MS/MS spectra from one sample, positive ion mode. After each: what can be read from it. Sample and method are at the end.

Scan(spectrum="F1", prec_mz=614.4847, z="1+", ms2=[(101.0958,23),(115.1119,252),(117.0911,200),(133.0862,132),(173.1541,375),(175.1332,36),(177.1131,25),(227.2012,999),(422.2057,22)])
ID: Low-mass fragments fit 173.1541 C10H21O2+, 133.0862 C6H13O3+, 117.0911 C6H13O2+, 115.1119 C7H15O+. Eluted at 6.5 min.

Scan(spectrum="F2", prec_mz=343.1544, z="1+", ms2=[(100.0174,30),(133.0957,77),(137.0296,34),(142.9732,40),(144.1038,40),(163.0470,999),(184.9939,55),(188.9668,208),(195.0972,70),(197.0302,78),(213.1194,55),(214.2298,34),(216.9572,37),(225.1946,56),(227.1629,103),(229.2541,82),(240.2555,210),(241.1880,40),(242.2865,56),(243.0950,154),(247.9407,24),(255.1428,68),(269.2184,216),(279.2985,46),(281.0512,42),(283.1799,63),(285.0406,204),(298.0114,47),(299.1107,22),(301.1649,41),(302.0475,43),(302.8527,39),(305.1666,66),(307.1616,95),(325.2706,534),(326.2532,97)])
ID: Tentative composition C20H23O5+. This scan alone may not settle the call. Much of the strong signal is not assigned to this ion. Eluted at 5.3 min.

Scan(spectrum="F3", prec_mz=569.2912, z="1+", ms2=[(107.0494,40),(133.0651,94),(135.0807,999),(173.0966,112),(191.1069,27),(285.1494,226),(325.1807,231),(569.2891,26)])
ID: Peaks explained: 325.1807 C21H25O3+, 285.1494 C18H21O3+, 173.0966 C12H13O+, 135.0807 C9H11O+. [M+H]+ of C36H40O6; a weak lead is CC(C)(c1ccc(O)cc1)c1ccc(OCC(O)COc2ccc(C(C)(C)c3ccc(OCC4CO4)cc3)cc2)cc1 or something close to it. Likely class: Benzene and substituted derivatives. Eluted at 5.4 min.
Candidates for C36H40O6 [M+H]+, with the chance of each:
0.30 CC1(C)c2ccc(cc2)OCC(O)COc2ccc(cc2)C(C)(C)c2ccc(cc2)OCC(O)COc2ccc1cc2
0.25 CC(C)(c1ccc(O)cc1)c1ccc(OCC(O)COc2ccc(C(C)(C)c3ccc(OCC4CO4)cc3)cc2)cc1
0.45 something else

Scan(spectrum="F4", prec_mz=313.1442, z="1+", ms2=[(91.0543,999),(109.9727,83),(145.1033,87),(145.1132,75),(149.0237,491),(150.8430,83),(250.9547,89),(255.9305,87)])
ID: Main product ions: 149.0237 C8H5O3+, 91.0543 C7H7+. [M+H]+ of C19H20O4; a weak lead is Benzyl butyl phthalate, CCCCOC(=O)c1ccccc1C(=O)OCc1ccccc1 or something close to it. Likely class: Benzene and substituted derivatives. Eluted at 5.7 min.
Candidates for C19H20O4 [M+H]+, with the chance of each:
0.64 Benzyl butyl phthalate, CCCCOC(=O)c1ccccc1C(=O)OCc1ccccc1
0.36 something else

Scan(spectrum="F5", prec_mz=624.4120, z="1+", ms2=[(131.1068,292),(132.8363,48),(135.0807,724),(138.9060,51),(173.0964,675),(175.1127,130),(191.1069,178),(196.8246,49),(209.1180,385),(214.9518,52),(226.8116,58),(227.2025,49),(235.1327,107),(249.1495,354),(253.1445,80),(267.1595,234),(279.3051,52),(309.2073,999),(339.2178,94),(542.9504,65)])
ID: Low-mass fragments fit 135.0807 C9H11O+, 131.1068 C7H15O2+. Formula candidates: C34H58NO9+ (score 0.67, explains 77%). Eluted at 5.3 min.

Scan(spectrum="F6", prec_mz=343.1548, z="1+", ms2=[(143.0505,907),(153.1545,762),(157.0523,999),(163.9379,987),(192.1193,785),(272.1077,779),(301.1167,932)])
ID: Tentative composition C20H23O5+. This scan alone may not settle the call. Eluted at 5.5 min.

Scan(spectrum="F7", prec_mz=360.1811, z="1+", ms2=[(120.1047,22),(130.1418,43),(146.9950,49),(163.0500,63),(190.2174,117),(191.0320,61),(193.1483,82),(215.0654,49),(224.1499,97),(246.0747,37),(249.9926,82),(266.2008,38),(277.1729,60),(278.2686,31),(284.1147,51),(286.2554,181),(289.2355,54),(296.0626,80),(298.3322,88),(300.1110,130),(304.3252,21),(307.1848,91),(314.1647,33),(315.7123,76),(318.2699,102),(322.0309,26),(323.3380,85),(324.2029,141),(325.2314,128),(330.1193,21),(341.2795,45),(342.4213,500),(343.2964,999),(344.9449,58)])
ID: Tentative composition C20H26NO5+. This scan alone may not settle the call. Much of the strong signal is not assigned to this ion. Eluted at 5.3 min.

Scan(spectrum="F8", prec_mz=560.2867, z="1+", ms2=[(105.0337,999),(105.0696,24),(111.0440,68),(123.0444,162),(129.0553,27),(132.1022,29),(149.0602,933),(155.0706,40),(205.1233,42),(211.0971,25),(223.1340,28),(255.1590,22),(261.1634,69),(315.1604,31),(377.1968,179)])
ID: Fragment formulas: 377.1968 C21H29O6+, 149.0602 C9H9O2+, 123.0444 C7H7O2+, 105.0337 C7H5O+. C30H42NO9+; most likely C30H38O9 as [M+NH4]+. No structure assigned. Eluted at 5.6 min.

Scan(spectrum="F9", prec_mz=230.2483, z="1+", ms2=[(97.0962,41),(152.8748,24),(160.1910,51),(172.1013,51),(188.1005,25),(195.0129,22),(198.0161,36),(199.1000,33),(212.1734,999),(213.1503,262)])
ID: Tentative composition C14H32NO+. Much of the strong signal is not assigned to this ion. Eluted at 5.7 min.

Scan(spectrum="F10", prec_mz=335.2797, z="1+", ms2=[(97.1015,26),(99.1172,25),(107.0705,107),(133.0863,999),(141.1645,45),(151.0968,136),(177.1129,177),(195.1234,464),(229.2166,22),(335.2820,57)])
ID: [M+H]+ of C18H38O5; a weak lead is 2-[2-[2-(2-decoxyethoxy)ethoxy]ethoxy]ethanol, CCCCCCCCCCOCCOCCOCCOCCO or something close to it. Likely class: Organooxygen compounds. Eluted at 6.4 min.
Candidates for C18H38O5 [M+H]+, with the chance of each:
0.63 2-[2-[2-(2-decoxyethoxy)ethoxy]ethoxy]ethanol, CCCCCCCCCCOCCOCCOCCOCCO
0.05 2-[2-[2-[2-(8-methylnonoxy)ethoxy]ethoxy]ethoxy]ethanol, CC(C)CCCCCCCOCCOCCOCCOCCO
0.32 something else

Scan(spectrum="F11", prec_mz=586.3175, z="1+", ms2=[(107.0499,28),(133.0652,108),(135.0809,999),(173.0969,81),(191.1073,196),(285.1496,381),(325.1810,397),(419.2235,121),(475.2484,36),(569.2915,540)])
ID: Mass differences fit NH3 to 569.2915. Assigned ions: 569.2915 C36H41O6+, 419.2235 C27H31O4+, 325.1810 C21H25O3+, 285.1496 C18H21O3+, 191.1073 C12H15O2+, 135.0809 C9H11O+. [M+NH4]+ of C36H40O6; a weak lead is CC(C)(c1ccc(O)cc1)c1ccc(OCC(O)COc2ccc(C(C)(C)c3ccc(OCC4CO4)cc3)cc2)cc1 or something close to it. Likely class: Benzene and substituted derivatives. Eluted at 5.2 min.
Candidates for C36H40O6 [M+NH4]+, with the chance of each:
0.39 CC(C)(c1ccc(O)cc1)c1ccc(OCC(O)COc2ccc(C(C)(C)c3ccc(OCC4CO4)cc3)cc2)cc1
0.32 CC1(C)c2ccc(cc2)OCC(O)COc2ccc(cc2)C(C)(C)c2ccc(cc2)OCC(O)COc2ccc1cc2
0.29 something else

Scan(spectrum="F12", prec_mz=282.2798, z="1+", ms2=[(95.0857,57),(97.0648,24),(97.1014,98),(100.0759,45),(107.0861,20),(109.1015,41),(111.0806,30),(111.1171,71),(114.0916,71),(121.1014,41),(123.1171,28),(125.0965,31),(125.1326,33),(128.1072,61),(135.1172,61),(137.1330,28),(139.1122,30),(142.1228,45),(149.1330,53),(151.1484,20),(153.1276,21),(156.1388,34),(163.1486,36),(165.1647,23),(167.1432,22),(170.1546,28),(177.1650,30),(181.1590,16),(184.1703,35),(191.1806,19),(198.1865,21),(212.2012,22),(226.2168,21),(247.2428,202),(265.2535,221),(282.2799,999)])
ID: Mass differences fit NH3 to 265.2535, H2O + NH3 to 247.2428. Main product ions: 265.2535 C18H33O+, 247.2428 C18H31+, 111.1171 C8H15+, 97.1014 C7H13+. Tentatively the lipid FA 18:1 amide (C18H35NO, [M+H]+). Eluted at 5.2 min.

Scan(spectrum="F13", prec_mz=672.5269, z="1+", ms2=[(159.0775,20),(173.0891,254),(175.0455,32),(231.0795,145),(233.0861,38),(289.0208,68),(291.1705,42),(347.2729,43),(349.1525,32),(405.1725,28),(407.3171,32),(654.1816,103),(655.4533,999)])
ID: Composition C34H74NO11+; not identified further. This scan alone may not settle the call. Much of the strong signal is not assigned to this ion. Eluted at 6.6 min.

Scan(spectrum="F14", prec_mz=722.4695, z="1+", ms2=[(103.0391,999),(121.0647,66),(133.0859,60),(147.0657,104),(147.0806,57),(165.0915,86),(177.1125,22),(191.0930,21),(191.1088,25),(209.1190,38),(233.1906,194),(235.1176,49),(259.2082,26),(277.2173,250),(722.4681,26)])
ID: [M+NH4]+ of C36H64O13; best candidate, uncertain: CC(C)(C)CC(C)(C)c1ccc(OCCOCCOCCOCCOCCOCCOCCOCCOCCOCCOCC(=O)O)cc1. Eluted at 6.1 min.
Candidates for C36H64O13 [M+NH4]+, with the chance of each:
0.54 CC(C)(C)CC(C)(C)c1ccc(OCCOCCOCCOCCOCCOCCOCCOCCOCCOCCOCC(=O)O)cc1
0.14 CCCCCCCCc1ccc(OCCOCCOCCOCCOCCOCCOCCOCCOCCOCCOCC(=O)O)cc1
0.32 something else

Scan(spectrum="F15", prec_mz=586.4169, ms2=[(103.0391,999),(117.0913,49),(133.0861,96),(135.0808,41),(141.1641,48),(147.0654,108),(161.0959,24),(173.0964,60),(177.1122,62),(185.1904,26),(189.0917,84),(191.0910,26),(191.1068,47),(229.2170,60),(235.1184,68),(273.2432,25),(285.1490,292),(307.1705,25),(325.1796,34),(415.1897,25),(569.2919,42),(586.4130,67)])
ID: Fragments: 285.1490 C18H21O3+, 147.0654 C6H11O4+, 133.0861 C6H13O3+, 103.0391 C4H7O3+. Tentative composition C28H60NO11+. Eluted at 6.4 min.

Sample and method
Sample origin: Homo sapiens
Mass spectrometer: LTQ Orbitrap Velos
Material: cells
Treatment: mock infection
Strain: HEK293T-ACE2
Dataset: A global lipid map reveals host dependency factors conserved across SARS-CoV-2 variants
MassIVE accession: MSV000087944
